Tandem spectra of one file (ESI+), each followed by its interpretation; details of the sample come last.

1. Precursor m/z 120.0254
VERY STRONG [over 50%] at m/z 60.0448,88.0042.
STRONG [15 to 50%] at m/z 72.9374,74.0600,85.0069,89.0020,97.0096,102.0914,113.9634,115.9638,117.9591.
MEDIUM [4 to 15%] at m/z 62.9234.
No formula scored well. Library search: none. tR 7.8 min.

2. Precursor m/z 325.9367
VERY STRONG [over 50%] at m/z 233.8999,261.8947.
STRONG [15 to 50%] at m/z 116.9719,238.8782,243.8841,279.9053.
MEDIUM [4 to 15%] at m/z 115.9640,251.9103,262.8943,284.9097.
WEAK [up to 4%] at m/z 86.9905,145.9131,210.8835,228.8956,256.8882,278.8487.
Reads as inorganic or metal-containing ion. Estimated probability 0.80. tR 8.0 min.

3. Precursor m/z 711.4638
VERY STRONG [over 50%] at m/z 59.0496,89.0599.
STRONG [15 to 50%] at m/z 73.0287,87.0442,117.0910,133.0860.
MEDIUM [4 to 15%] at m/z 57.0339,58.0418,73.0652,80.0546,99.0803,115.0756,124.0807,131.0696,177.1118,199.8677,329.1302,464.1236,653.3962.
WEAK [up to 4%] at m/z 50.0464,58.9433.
Fragments with one fitting formula: 89.0599 C4H9O2+, 87.0442 C4H7O2+, 73.0652 C4H9O+, 73.0287 C3H5O2+, 59.0496 C3H7O+, 57.0339 C3H5O+. Often a marker: 89.0599 (polyethylene glycol unit); isomers are possible. Candidate ion formulas, none certain: C37H68NaO11+ (score 0.12, explains 81%); C39H67O11+ (score 0.11, explains 78%). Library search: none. tR 8.0 min.

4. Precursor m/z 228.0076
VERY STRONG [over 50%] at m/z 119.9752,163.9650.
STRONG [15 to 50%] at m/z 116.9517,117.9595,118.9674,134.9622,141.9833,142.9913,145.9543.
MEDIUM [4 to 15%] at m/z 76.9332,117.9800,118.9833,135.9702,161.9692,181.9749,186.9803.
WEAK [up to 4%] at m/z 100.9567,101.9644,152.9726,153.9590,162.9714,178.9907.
Reads as inorganic or metal-containing ion. Estimated probability 0.80. tR 8.0 min.

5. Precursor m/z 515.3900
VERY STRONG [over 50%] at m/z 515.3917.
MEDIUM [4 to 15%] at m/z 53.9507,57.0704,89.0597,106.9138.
C27H56NaO7+; most likely C27H56O7 as [M+Na]+. No structure assigned. This ion alone may not settle the call. Estimated probability 0.82. tR 8.1 min.
Peaks:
  57.0704 C4H9+
  515.3917 C27H56NaO7+ precursor

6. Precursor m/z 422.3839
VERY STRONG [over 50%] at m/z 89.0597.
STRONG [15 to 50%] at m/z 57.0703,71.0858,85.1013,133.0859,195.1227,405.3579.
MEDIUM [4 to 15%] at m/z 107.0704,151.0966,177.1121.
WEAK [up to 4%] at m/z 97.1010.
[M+NH4]+ of C23H48O5; probably 2-[2-[2-(2-pentadecoxyethoxy)ethoxy]ethoxy]ethanol, CCCCCCCCCCCCCCCOCCOCCOCCOCCO or a near isomer. Likely class: Organooxygen compounds. Estimated probability 0.71. tR 8.1 min.
Peaks:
  57.0703 C4H9+
  71.0858 C5H11+
  85.1013 C6H13+
  107.0704 C4H11O3+
  151.0966 C6H15O4+
  195.1227 C8H19O5+
  405.3579 C23H49O5+ (loss of NH3)
Ranked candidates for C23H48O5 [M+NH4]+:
  2-[2-[2-(2-pentadecoxyethoxy)ethoxy]ethoxy]ethanol, CCCCCCCCCCCCCCCOCCOCCOCCOCCO: 0.71
  other: 0.29

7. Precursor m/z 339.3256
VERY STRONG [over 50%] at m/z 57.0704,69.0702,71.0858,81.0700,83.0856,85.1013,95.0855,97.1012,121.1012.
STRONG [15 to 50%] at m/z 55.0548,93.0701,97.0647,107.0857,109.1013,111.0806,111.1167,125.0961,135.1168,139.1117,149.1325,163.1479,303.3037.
[M+H-H2O]+ of C22H44O3; a weak lead is 8-hydroxydocosanoic acid, CCCCCCCCCCCCCCC(O)CCCCCCC(=O)O or something close to it. Likely class: Fatty Acyls. Estimated probability 0.51. tR 8.1 min.
Peaks:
  55.0548 C4H7+
  57.0704 C4H9+
  69.0702 C5H9+
  71.0858 C5H11+
  81.0700 C6H9+
  83.0856 C6H11+
  85.1013 C6H13+
  93.0701 C7H9+
  95.0855 C7H11+
  97.0647 C6H9O+
  97.1012 C7H13+
  107.0857 C8H11+
  109.1013 C8H13+
  111.0806 C7H11O+
  111.1167 C8H15+
  121.1012 C9H13+
  125.0961 C8H13O+
  135.1168 C10H15+
  139.1117 C9H15O+
  149.1325 C11H17+ (loss of C11H26O2)
  163.1479 C12H19+ (loss of C10H24O2)
  303.3037 C22H39+ (loss of 2 H2O)

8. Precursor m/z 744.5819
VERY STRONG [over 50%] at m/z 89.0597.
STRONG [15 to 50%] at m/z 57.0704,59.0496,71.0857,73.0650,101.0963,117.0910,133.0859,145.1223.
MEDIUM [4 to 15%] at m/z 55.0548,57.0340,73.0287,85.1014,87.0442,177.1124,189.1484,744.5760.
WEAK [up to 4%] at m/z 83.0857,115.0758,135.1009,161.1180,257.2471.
C38H82NO12+; most likely C38H78O12 as [M+NH4]+. No structure assigned. Likely class: Organooxygen compounds. Estimated probability 0.85. tR 8.1 min.
Peaks:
  55.0548 C4H7+
  57.0340 C3H5O+
  57.0704 C4H9+
  59.0496 C3H7O+
  71.0857 C5H11+
  73.0287 C3H5O2+
  73.0650 C4H9O+
  85.1014 C6H13+
  87.0442 C4H7O2+
  89.0597 C4H9O2+
  101.0963 C6H13O+
  117.0910 C6H13O2+
  133.0859 C6H13O3+
  145.1223 C8H17O2+
  177.1124 C8H17O4+
  189.1484 C10H21O3+
  744.5760 C38H82NO12+ precursor
Ranked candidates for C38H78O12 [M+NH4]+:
  CCCCCCCCCCCCCCCCOCCOCCOCCOCCOCCOCCOCCOCCOCCOCCOCCO: 0.50
  other: 0.50

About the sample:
Sample origin: Homo sapiens
Instrument: Q Exactive
Extract: 80% methanol
Material: saliva
Time: 10:00 h
Project: SEED - Saliva Dataset
